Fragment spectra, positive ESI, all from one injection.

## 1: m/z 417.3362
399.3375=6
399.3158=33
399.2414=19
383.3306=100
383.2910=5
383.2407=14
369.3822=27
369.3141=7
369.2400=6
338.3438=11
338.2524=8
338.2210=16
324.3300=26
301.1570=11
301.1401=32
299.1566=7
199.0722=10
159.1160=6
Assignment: The ion is C27H45O3+. Some main peaks are unassigned, so the spectrum may be mixed. RT = 3.5 min

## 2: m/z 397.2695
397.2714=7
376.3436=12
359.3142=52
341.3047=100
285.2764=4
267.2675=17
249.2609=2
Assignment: A weak lead: MG 18:0, C21H42O4, [M+K]+. Estimated probability 0.52. RT = 3.7 min.
Peak assignments: 397.2714: C21H42KO4+ precursor; 341.3047: C21H41O3+; 267.2675: C18H35O+

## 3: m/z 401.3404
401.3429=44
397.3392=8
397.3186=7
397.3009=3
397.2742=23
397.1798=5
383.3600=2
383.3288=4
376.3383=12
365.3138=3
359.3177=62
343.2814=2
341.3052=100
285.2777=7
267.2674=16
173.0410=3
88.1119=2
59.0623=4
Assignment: Best ion formula, uncertain: C27H45O2+. Some main peaks are unassigned, so the spectrum may be mixed. RT = 3.7 min

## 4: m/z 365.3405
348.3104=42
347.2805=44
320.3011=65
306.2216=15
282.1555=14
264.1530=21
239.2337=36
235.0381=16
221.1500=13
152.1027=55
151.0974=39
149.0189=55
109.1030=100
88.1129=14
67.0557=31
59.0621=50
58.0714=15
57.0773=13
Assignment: By mass alone: 88.1129 C5H14N+. RT = 3.6 min

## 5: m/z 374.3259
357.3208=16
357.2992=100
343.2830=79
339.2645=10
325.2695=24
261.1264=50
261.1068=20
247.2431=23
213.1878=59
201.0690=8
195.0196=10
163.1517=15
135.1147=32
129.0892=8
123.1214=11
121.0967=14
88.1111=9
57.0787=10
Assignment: Best ion formula, uncertain: C21H44NO4+. RT = 3.7 min

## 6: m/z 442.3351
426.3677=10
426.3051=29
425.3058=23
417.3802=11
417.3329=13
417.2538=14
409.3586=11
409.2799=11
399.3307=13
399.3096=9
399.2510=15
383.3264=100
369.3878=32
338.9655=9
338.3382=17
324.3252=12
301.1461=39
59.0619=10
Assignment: Neutral losses: HNCO to 399.3307. RT = 3.5 min

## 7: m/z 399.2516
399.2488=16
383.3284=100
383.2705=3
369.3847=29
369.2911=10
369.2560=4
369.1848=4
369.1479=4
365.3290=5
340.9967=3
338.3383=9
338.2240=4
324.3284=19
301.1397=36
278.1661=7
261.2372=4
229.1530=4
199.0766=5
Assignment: Best ion formula, uncertain: C18H40O7P+. A better scan would help confirm this. Some main peaks are unassigned, so the spectrum may be mixed. RT = 3.5 min

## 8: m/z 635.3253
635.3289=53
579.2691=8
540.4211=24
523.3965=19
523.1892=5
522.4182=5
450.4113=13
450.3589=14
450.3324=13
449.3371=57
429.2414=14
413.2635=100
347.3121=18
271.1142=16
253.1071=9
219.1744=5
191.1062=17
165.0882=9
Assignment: No confident match or formula. RT = 3.7 min

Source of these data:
Sample origin: Mus musculus
Material: retinal tissue
Time: 1 year old
Genotype: Abca1/Abcg1 double knockout, rod specific
Data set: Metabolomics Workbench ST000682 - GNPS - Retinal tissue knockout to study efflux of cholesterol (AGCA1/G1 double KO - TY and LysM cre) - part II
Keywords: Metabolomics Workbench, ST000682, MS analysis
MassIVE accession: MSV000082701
